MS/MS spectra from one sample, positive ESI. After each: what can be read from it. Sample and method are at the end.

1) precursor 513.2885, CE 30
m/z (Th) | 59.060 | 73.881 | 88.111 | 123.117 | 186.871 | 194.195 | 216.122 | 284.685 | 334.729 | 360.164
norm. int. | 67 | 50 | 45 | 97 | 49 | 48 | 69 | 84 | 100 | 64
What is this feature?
Best ion formula, uncertain: C26H42NO9+. What was isolated is the M+1 isotope of that ion. Elutes at 94 s.

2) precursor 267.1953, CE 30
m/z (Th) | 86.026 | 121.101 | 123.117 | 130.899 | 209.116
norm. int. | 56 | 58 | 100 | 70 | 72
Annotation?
Best ion formula, uncertain: C16H27O3+. A better scan would help confirm this. The spectrum may be mixed. Elutes at 94 s.

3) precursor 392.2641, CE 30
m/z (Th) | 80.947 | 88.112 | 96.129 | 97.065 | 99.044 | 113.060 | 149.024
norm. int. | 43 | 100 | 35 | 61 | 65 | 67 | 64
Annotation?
Best ion formula, uncertain: C19H38NO7+. Another ion of the same compound would help confirm this. The spectrum may be mixed. Elutes at 94 s.
Peak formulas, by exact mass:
149.024 C8H5O3+
113.060 C6H9O2+
99.044 C5H7O2+
97.065 C6H9O+
88.112 C5H14N+

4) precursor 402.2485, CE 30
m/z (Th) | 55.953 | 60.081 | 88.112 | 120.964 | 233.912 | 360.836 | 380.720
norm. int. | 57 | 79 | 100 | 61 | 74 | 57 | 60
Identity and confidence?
Best ion formula, uncertain: C20H36NO7+. Another ion of the same compound would help confirm this. Much of the strong signal is not assigned to this ion. The spectrum may be mixed. Elutes at 95 s.

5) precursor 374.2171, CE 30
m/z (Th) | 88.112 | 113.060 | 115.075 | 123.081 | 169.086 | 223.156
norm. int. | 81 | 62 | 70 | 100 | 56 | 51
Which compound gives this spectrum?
Best ion formula, uncertain: C18H32NO7+. A better scan would help confirm this. The spectrum may be mixed. Elutes at 95 s.
Peak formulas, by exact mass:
223.156 C13H21NO2+•
169.086 C9H13O3+
123.081 C8H11O+
115.075 C6H11O2+
113.060 C6H9O2+
88.112 C5H14N+

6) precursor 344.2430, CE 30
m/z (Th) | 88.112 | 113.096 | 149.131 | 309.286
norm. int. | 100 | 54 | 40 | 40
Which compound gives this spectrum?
Best ion formula, uncertain: C18H34NO5+. The spectrum may be mixed. Elutes at 95 s.
Peak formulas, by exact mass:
113.096 C7H13O+
88.112 C5H14N+

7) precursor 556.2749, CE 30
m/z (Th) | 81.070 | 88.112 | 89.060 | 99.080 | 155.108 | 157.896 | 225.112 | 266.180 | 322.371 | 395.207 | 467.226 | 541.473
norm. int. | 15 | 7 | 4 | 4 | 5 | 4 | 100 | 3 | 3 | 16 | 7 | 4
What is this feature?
Likely formula C27H38O11 ([M+NH4]+, ion C27H42NO11+). Likely class: Carboxylic acids and derivatives. Elutes at 96 s.
Structure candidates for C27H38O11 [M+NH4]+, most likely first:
C=CC(=O)OCC(CC)(COCCC(=O)OCC(CC)(COC(=O)C=C)COC(=O)C=C)COC(=O)C=C, p=46%
C=CC(=O)OCCC(=O)OCC(CC)(COCC(CC)(COC(=O)C=C)COC(=O)C=C)COC(=O)C=C (in silico), p=4%
something else, p=50%
Peak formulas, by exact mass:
467.226 C24H35O9+ (loss of C3H7NO2)
395.207 C24H29NO4+•
225.112 C12H17O4+
99.080 C6H11O+
89.060 C4H9O2+
81.070 C6H9+

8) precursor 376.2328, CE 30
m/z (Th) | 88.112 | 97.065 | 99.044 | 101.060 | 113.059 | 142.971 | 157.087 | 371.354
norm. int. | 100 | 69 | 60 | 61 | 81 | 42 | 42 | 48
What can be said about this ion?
Best ion formula, uncertain: C18H34NO7+. A better scan would help confirm this. Elutes at 96 s.
Peak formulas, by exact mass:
113.059 C6H9O2+
101.060 C5H9O2+
99.044 C5H7O2+
97.065 C6H9O+
88.112 C5H14N+

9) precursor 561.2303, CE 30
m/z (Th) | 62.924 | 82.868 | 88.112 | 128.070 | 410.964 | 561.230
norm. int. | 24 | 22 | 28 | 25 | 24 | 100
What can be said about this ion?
Best ion formula, uncertain: C27H38NaO11+. Another ion of the same compound would help confirm this. Elutes at 96 s.

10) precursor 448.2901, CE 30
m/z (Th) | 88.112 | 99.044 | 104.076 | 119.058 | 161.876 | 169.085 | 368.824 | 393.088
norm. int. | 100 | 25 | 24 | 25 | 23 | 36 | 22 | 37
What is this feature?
Fragments with one fitting formula: 99.044 C5H7O2+, 88.112 C5H14N+. The spectrum may be mixed. Elutes at 96 s.

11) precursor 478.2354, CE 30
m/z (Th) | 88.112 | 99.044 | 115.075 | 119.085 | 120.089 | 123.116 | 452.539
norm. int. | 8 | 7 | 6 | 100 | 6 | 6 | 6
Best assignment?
Fragments with one fitting formula: 119.085 C9H11+, 115.075 C6H11O2+, 99.044 C5H7O2+, 88.112 C5H14N+. Formula candidates: C25H37NO6P+, score 0.16. The spectrum may be mixed. Elutes at 96 s.

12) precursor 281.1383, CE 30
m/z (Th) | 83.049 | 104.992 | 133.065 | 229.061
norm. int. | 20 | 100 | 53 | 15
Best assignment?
Best ion formula, uncertain: C15H21O5+. A better scan would help confirm this. Much of the strong signal is not assigned to this ion. The spectrum may be mixed. Elutes at 96 s.

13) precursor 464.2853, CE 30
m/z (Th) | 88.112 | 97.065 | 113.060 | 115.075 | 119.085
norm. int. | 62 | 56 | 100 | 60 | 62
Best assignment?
Best ion formula, uncertain: C22H42NO9+. Another ion of the same compound would help confirm this. The spectrum may be mixed. Elutes at 96 s.
Peak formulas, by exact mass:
119.085 C9H11+
115.075 C6H11O2+
113.060 C6H9O2+
97.065 C6H9O+
88.112 C5H14N+

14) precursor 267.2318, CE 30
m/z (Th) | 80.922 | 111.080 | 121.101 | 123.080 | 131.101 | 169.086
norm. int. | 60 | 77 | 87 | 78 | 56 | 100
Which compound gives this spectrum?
The ion is C17H31O2+. Likely class: Prenol lipids. A better scan would help confirm this. The spectrum may be mixed. Elutes at 96 s.
Structure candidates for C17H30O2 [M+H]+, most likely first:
Hydroprene, CCOC(=O)C=C(C)C=CCC(C)CCCC(C)C, p=41%
[(2Z)-3,7-dimethylocta-2,6-dienyl] 4-methylhexanoate, CCC(C)CCC(=O)OCC=C(C)CCC=C(C)C, p=5%
COC1CCCC(C2(C)C3CCC(C3)C2(C)C)C1O, p=3%
something else, p=51%
Peak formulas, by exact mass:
123.080 C8H11O+
121.101 C9H13+
111.080 C7H11O+

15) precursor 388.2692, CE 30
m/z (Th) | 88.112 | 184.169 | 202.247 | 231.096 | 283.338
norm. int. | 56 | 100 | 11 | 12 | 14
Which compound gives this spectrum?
Best ion formula, uncertain: C20H38NO6+. The spectrum may be mixed. Elutes at 96 s.
Peak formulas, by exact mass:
184.169 C11H22NO+
88.112 C5H14N+

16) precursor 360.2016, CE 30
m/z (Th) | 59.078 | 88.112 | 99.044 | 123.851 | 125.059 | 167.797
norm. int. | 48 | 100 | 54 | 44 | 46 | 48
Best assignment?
Best ion formula, uncertain: C17H30NO7+. A better scan would help confirm this. The spectrum may be mixed. Elutes at 96 s.
Peak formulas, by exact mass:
125.059 C7H9O2+
99.044 C5H7O2+
88.112 C5H14N+

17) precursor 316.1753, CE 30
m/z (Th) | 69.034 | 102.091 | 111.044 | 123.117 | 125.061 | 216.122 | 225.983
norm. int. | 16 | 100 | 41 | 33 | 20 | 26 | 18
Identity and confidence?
Best ion formula, uncertain: C15H26NO6+. The spectrum may be mixed. Elutes at 96 s.
Peak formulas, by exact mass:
216.122 C10H18NO4+
123.117 C9H15+
111.044 C6H7O2+
102.091 C5H12NO+
69.034 C4H5O+

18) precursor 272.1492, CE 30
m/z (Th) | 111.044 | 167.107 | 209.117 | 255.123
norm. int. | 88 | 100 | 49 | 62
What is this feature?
Best ion formula, uncertain: C13H22NO5+. The spectrum may be mixed. Elutes at 96 s.
Peak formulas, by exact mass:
209.117 C12H17O3+ (loss of CH5NO2)
167.107 C10H15O2+
111.044 C6H7O2+

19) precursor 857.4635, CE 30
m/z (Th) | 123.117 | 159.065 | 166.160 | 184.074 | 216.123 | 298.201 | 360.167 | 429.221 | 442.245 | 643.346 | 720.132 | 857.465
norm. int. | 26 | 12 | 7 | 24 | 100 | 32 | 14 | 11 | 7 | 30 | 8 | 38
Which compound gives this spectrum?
Fragments with one fitting formula: 159.065 C7H11O4+, 123.117 C9H15+. Elutes at 96 s.

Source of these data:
Acquired on: Thermo Orbitrap ID-X Tribrid
Run type: pooled QC
Method: positive mode lipidomics, C18
Sample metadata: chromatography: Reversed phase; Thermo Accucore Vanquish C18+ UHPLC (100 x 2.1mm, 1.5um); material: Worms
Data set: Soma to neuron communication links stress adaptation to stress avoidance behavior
